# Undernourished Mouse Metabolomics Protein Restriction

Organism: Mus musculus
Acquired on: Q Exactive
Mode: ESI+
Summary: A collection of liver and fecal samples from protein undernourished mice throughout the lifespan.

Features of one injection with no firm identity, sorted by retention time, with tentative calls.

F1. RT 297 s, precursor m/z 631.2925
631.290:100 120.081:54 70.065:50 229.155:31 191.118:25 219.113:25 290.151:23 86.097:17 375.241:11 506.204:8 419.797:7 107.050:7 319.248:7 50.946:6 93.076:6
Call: Best ion formula, uncertain: C33H44KN4O6+. This ion alone may not settle the call. (p = 0.59).
Fragment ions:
  631.290 precursor
  506.204 C26H33KN3O5+
  229.155 C11H21N2O3+
  191.118 C11H15N2O+
  120.081 C8H10N+
  107.050 C7H7O+
  86.097 C5H12N+
  70.065 C4H8N+

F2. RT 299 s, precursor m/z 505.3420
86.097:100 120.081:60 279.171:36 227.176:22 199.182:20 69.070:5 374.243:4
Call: Tentatively CC(C)CC(N)C(=O)NC(CC(C)C)C(=O)NC(CC(C)C)C(=O)NC(Cc1ccccc1)C(=O)O or a related isomer (C27H44N4O5, [M+H]+). (p = 0.52).
Chance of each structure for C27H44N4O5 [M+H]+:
  CC(C)CC(N)C(=O)NC(CC(C)C)C(=O)NC(CC(C)C)C(=O)NC(Cc1ccccc1)C(=O)O 0.15
  CCC(C)C(N)C(=O)NC(C(=O)NC(C(=O)NC(Cc1ccccc1)C(=O)O)C(C)CC)C(C)CC 0.06
  other 0.79
Fragment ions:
  374.243 C21H32N3O3+
  279.171 C15H23N2O3+
  227.176 C12H23N2O2+
  199.182 C11H23N2O+
  120.081 C8H10N+
  86.097 C5H12N+
  69.070 C5H9+

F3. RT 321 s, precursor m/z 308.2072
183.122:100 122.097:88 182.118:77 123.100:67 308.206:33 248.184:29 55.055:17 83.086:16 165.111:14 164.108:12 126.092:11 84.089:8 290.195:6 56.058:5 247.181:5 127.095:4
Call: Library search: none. Formula: undetermined. Losses from the precursor: C2H4O2 to 248.184. Fragments with one fitting formula: 122.097 C8H12N+, 83.086 C6H11+, 55.055 C4H7+.

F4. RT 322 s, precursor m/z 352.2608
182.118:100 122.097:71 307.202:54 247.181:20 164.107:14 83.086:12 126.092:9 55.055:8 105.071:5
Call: Best ion formula, uncertain: C19H34N3O3+. (p = 0.82).
Fragment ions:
  307.202 C17H27N2O3+ loss of C2H7N
  247.181 C15H23N2O+
  182.118 C10H16NO2+
  164.107 C10H14NO+
  126.092 C7H12NO+
  122.097 C8H12N+
  105.071 C8H9+
  83.086 C6H11+
  55.055 C4H7+

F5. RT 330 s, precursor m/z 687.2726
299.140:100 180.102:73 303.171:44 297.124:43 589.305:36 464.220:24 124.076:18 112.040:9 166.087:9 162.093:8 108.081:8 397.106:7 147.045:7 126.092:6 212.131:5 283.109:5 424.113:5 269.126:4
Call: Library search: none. Formula: undetermined. Fragments with one fitting formula: 112.040 C5H6NO2+, 108.081 C7H10N+.

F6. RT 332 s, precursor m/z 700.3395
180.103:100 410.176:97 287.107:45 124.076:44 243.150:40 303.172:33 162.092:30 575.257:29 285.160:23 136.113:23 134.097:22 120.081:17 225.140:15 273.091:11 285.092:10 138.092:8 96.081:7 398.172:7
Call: Best ion formula, uncertain: C35H50N5O8S+. (p = 0.54).
Fragment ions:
  303.172 C17H23N2O3+
  243.150 C15H19N2O+
  180.103 C10H14NO2+
  162.092 C10H12NO+
  138.092 C8H12NO+
  136.113 C9H14N+
  134.097 C9H12N+
  124.076 C7H10NO+
  120.081 C8H10N+
  96.081 C6H10N+

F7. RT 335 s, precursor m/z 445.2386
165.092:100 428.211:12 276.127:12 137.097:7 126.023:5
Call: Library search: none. Ranked ion formulas (unconfirmed): C21H37N2O6S+ (score 0.54, explains 100%); C24H34ClN4O2+ (score 0.24, explains 97%); C24H33N2O6+ (score 0.10, explains 93%). If C21H37N2O6S+: assigned ions: 428.211 C21H34NO6S+, 276.127 C12H22NO4S+, 165.092 C10H13O2+, 137.097 C9H13O+, 126.023 C2H8NO3S+. Losses from the precursor: NH3 to 428.211.

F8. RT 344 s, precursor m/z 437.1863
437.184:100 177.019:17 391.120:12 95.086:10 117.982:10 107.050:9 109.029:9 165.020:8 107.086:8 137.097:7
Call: Ion C23H30KN2O4+, likely [M+K]+ of C23H30N2O4; structure open. This ion alone may not settle the call. (p = 0.72).
Fragment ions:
  437.184 precursor
  177.019 C9H5O4+
  137.097 C9H13O+
  109.029 C6H5O2+
  107.086 C8H11+
  107.050 C7H7O+
  95.086 C7H11+

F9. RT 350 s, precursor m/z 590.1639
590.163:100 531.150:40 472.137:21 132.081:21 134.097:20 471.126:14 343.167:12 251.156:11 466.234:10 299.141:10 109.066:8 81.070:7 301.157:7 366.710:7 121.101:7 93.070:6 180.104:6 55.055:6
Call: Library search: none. Ranked ion formulas (unconfirmed): C26H28N3O13+ (score 0.10, explains 86%). Fragments with one fitting formula: 134.097 C9H12N+, 132.081 C9H10N+, 81.070 C6H9+, 55.055 C4H7+.

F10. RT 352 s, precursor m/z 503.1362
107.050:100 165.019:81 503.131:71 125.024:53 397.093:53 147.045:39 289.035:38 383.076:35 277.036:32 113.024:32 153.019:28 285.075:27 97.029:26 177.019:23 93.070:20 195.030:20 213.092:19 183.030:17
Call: Best ion formula, uncertain: C28H23O9+. (p = 0.62).
Fragment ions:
  503.131 precursor
  397.093 C21H17O8+
  383.076 C20H15O8+
  289.035 C14H9O7+
  285.075 C16H13O5+
  277.036 C13H9O7+
  213.092 C14H13O2+
  195.030 C9H7O5+
  183.030 C8H7O5+
  177.019 C9H5O4+
  165.019 C8H5O4+
  153.019 C7H5O4+
  147.045 C9H7O2+
  125.024 C6H5O3+
  113.024 C5H5O3+
  107.050 C7H7O+
  97.029 C5H5O2+
  93.070 C7H9+

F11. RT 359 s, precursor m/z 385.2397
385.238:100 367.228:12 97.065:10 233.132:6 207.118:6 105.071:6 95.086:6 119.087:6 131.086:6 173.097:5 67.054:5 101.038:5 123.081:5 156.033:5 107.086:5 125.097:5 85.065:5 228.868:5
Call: Best ion formula, uncertain: C24H33O4+. A better scan would help confirm this. (p = 0.83).
Fragment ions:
  385.238 precursor
  367.228 C24H31O3+ loss of H2O
  207.118 C16H15+
  173.097 C12H13O+
  131.086 C10H11+
  125.097 C8H13O+
  123.081 C8H11O+
  119.087 C9H11+
  107.086 C8H11+
  105.071 C8H9+
  101.038 C8H5+
  97.065 C6H9O+
  95.086 C7H11+
  85.065 C5H9O+
  67.054 C5H7+

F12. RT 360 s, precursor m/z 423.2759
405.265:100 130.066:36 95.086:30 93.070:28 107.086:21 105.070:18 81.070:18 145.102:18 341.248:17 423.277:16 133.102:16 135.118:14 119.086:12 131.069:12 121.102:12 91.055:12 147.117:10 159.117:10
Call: Ion C24H39O6+, likely [M+H]+ of C24H38O6; structure open. A better scan would help confirm this. (p = 0.88).
Fragment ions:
  423.277 precursor
  405.265 C24H37O5+ loss of H2O
  341.248 C23H33O2+ loss of CH6O4
  159.117 C12H15+
  147.117 C11H15+
  145.102 C11H13+
  135.118 C10H15+
  133.102 C10H13+
  121.102 C9H13+
  119.086 C9H11+
  107.086 C8H11+
  105.070 C8H9+
  95.086 C7H11+
  93.070 C7H9+
  91.055 C7H7+
  81.070 C6H9+

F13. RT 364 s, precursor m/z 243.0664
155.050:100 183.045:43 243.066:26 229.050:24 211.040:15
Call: Ion C14H11O4+, likely [M+H]+ of C14H10O4; structure open. (p = 0.78).
Chance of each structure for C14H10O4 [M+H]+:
  methyl 1-oxobenzo[e][1]benzofuran-2-carboxylate, COC(=O)C1Oc2ccc3ccccc3c2C1=O 0.04
  furomollugin, COC(=O)c1c(O)c2ccccc2c2occc12 0.04
  methyl 2-hydroxydibenzofuran-3-carboxylate, COC(=O)c1cc2oc3ccccc3c2cc1O (in silico) 0.03
  other 0.89
Fragment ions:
  243.066 precursor
  229.050 C13H9O4+ loss of CH2
  211.040 C13H7O3+ loss of CH4O
  183.045 C12H7O2+ loss of C2H4O2
  155.050 C11H7O+ loss of C3H4O3

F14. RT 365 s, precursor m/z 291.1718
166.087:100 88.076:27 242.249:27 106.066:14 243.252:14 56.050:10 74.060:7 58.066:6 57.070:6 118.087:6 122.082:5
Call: Best ion formula, uncertain: C16H23N2O3+. (p = 0.53).
Fragment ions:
  166.087 C9H12NO2+
  122.082 C4H12NO3+
  118.087 C5H12NO2+
  106.066 C7H8N+
  88.076 C4H10NO+
  74.060 C3H8NO+
  58.066 C3H8N+
  57.070 C4H9+
  56.050 C3H6N+

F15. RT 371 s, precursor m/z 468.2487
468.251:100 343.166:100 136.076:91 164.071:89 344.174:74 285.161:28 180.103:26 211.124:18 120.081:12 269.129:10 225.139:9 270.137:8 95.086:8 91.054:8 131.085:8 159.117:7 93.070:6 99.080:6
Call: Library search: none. Formula: undetermined. Fragments with one fitting formula: 159.117 C12H15+, 95.086 C7H11+, 93.070 C7H9+, 91.054 C7H7+.
